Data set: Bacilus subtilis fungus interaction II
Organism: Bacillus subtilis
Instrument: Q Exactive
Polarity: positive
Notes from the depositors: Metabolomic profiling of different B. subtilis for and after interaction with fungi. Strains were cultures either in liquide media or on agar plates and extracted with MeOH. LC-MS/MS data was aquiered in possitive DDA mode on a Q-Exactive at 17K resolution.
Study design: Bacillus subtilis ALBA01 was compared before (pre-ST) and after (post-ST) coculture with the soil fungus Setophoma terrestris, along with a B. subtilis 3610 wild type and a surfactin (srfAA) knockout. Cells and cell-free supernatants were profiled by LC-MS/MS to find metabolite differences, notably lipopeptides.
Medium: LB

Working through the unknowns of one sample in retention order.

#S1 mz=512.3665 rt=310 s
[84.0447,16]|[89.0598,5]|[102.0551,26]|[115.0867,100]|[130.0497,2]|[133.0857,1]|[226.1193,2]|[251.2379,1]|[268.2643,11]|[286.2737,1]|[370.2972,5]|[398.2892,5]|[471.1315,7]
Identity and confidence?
Fragments with one fitting formula: 115.0867 C5H11N2O+, 102.0551 C4H8NO2+, 84.0447 C4H6NO+. Formula: undetermined. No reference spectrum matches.

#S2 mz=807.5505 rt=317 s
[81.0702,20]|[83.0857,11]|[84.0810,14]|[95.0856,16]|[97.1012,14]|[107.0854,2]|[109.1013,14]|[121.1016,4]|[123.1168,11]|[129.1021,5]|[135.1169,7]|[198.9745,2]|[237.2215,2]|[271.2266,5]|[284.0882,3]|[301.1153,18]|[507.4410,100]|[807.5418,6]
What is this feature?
Fragments with one fitting formula: 135.1169 C10H15+, 129.1021 C6H13N2O+, 123.1168 C9H15+, 109.1013 C8H13+, 97.1012 C7H13+, 95.0856 C7H11+, 84.0810 C5H10N+, 83.0857 C6H11+, 81.0702 C6H9+. Formula: undetermined. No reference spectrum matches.

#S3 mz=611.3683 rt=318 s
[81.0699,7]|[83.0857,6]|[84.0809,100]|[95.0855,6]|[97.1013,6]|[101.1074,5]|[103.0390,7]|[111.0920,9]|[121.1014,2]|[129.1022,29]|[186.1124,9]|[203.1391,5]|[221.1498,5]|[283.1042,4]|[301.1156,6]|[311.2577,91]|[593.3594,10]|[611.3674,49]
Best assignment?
Ion C28H56N2O10P+, likely [M+H]+ of C28H55N2O10P; structure open.
Chance of each structure for C28H55N2O10P [M+H]+: CCCCCCC=CCCCCCCCC(=O)OCC(O)COP(=O)(O)OCC(O)COC(=O)C(N)CCCCN (in silico): 8%; CCCCCCC=CCCCCCCCC(=O)OC(CO)COP(=O)(O)OCC(O)COC(=O)C(N)CCCCN (in silico): 4%; none of these: 88%
Peak formulas, by exact mass: 81.0699: C6H9+; 83.0857: C6H11+; 84.0809: C5H10N+; 95.0855: C7H11+; 97.1013: C7H13+; 101.1074: C5H13N2+; 103.0390: C4H7O3+; 111.0920: C6H11N2+; 129.1022: C6H13N2O+; 186.1124: C9H16NO3+; 203.1391: C9H19N2O3+; 221.1498: C9H21N2O4+; 311.2577: C19H35O3+; 611.3674: precursor

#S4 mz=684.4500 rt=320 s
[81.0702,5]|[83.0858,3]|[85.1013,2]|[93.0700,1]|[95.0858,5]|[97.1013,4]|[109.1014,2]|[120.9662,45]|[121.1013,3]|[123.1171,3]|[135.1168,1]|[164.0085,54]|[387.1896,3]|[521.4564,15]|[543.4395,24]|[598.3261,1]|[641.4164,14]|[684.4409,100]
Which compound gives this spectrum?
Fragments with one fitting formula: 97.1013 C7H13+, 95.0858 C7H11+, 83.0858 C6H11+, 81.0702 C6H9+. Formula: undetermined. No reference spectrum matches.

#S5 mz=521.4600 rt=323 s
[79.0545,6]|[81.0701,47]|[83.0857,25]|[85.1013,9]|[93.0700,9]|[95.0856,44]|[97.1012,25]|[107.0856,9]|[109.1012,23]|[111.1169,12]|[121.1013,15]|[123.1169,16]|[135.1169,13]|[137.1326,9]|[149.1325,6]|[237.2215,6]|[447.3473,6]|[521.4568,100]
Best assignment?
Ion C33H61O4+, likely [M+H-H2O]+ of C33H62O5; structure open. Likely class: Glycerolipids.
Peak formulas, by exact mass: 79.0545: C6H7+; 81.0701: C6H9+; 83.0857: C6H11+; 85.1013: C6H13+; 93.0700: C7H9+; 95.0856: C7H11+; 97.1012: C7H13+; 107.0856: C8H11+; 109.1012: C8H13+; 111.1169: C8H15+; 121.1013: C9H13+; 123.1169: C9H15+; 135.1169: C10H15+; 137.1326: C10H17+; 149.1325: C11H17+; 237.2215: C16H29O+; 521.4568: precursor

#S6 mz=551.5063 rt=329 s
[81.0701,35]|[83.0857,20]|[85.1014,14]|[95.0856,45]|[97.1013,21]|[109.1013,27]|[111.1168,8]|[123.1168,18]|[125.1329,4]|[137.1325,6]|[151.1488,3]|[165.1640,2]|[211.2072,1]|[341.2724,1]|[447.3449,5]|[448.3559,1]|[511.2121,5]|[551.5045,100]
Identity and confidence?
Best ion formula, uncertain: C35H67O4+. Likely class: Glycerolipids.
Peak formulas, by exact mass: 81.0701: C6H9+; 83.0857: C6H11+; 85.1014: C6H13+; 95.0856: C7H11+; 97.1013: C7H13+; 109.1013: C8H13+; 111.1168: C8H15+; 123.1168: C9H15+; 125.1329: C9H17+; 137.1325: C10H17+; 151.1488: C11H19+; 551.5045: precursor

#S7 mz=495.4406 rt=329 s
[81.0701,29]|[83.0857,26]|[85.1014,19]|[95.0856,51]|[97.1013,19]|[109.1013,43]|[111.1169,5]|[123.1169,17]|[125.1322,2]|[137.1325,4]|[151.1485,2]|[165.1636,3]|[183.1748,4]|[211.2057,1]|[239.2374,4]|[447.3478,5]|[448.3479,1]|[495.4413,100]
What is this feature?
Best ion formula, uncertain: C31H59O4+.
Peak formulas, by exact mass: 81.0701: C6H9+; 83.0857: C6H11+; 85.1014: C6H13+; 95.0856: C7H11+; 97.1013: C7H13+; 109.1013: C8H13+; 111.1169: C8H15+; 123.1169: C9H15+; 137.1325: C10H17+; 151.1485: C11H19+; 165.1636: C12H21+; 183.1748: C12H23O+; 239.2374: C16H31O+; 495.4413: precursor

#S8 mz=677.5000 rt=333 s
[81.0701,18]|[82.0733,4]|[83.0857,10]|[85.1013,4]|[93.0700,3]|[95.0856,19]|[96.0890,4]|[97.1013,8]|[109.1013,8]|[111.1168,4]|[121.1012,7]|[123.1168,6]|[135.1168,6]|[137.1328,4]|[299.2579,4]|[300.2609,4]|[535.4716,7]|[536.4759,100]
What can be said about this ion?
Fragments with one fitting formula: 135.1168 C10H15+, 123.1168 C9H15+, 121.1012 C9H13+, 109.1013 C8H13+, 97.1013 C7H13+, 95.0856 C7H11+, 83.0857 C6H11+, 81.0701 C6H9+. Formula: undetermined. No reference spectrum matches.

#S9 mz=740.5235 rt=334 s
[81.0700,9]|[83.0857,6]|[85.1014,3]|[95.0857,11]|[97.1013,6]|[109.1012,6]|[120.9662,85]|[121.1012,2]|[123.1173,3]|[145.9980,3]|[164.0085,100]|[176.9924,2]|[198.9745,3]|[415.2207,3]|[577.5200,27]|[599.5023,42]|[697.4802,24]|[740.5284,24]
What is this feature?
Ion C39H76NNaO8P+, likely [M+Na]+ of C39H76NO8P; structure open. Likely class: Glycerophospholipids.
Peak formulas, by exact mass: 81.0700: C6H9+; 83.0857: C6H11+; 95.0857: C7H11+; 97.1013: C7H13+; 109.1012: C8H13+; 164.0085: C2H8NNaO4P+; 577.5200: C37H69O4+; 599.5023: C37H68NaO4+; 697.4802: C37H71NaO8P+; 740.5284: precursor

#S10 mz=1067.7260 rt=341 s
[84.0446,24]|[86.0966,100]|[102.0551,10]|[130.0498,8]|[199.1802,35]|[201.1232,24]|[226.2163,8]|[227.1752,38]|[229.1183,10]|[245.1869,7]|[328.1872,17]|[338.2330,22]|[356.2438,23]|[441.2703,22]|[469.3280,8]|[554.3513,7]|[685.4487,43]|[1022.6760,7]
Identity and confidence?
Fragments with one fitting formula: 130.0498 C5H8NO3+, 102.0551 C4H8NO2+, 86.0966 C5H12N+, 84.0446 C4H6NO+. Formula: undetermined. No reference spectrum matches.

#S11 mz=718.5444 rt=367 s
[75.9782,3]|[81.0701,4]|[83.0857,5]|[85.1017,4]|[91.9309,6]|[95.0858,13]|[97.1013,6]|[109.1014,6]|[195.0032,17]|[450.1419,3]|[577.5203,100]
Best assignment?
Fragments with one fitting formula: 109.1014 C8H13+, 97.1013 C7H13+, 95.0858 C7H11+. Formula: undetermined. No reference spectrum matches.

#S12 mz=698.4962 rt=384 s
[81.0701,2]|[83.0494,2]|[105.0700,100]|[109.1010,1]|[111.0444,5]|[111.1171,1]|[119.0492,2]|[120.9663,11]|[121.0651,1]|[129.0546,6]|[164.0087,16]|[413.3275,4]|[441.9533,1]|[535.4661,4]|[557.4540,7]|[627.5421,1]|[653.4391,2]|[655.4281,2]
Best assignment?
Fragments with one fitting formula: 129.0546 C6H9O3+, 111.0444 C6H7O2+, 105.0700 C8H9+. Formula: undetermined. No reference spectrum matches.

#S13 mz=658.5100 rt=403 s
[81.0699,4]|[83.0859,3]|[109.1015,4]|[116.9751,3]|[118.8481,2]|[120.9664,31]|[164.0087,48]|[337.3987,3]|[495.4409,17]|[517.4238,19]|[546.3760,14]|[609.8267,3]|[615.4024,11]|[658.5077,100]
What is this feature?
Fragments with one fitting formula: 109.1015 C8H13+, 83.0859 C6H11+, 81.0699 C6H9+. Formula: undetermined. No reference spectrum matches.

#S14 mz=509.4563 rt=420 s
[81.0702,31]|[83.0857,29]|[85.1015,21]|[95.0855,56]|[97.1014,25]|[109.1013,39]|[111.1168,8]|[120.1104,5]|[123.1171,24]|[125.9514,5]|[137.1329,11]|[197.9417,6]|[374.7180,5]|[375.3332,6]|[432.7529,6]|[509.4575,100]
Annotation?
Best ion formula, uncertain: C32H61O4+. Possibly formed in the source.
Peak formulas, by exact mass: 81.0702: C6H9+; 83.0857: C6H11+; 85.1015: C6H13+; 95.0855: C7H11+; 97.1014: C7H13+; 109.1013: C8H13+; 111.1168: C8H15+; 123.1171: C9H15+; 137.1329: C10H17+; 509.4575: precursor

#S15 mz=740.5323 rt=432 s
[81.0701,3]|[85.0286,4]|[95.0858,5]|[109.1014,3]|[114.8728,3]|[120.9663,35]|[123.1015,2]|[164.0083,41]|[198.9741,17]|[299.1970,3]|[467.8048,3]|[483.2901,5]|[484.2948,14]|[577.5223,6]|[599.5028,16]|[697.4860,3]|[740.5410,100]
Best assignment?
Fragments with one fitting formula: 109.1014 C8H13+, 95.0858 C7H11+, 85.0286 C4H5O2+, 81.0701 C6H9+. Formula: undetermined. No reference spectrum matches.

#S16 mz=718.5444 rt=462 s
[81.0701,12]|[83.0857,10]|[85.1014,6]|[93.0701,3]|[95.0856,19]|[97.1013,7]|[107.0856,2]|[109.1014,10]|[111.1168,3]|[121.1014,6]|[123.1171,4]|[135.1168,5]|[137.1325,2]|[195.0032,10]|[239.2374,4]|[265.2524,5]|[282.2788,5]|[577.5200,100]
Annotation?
Fragments with one fitting formula: 135.1168 C10H15+, 121.1014 C9H13+, 109.1014 C8H13+, 97.1013 C7H13+, 95.0856 C7H11+, 85.1014 C6H13+, 83.0857 C6H11+, 81.0701 C6H9+. Ranked ion formulas (unconfirmed): C39H76NO10+, score 0.23. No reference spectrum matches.
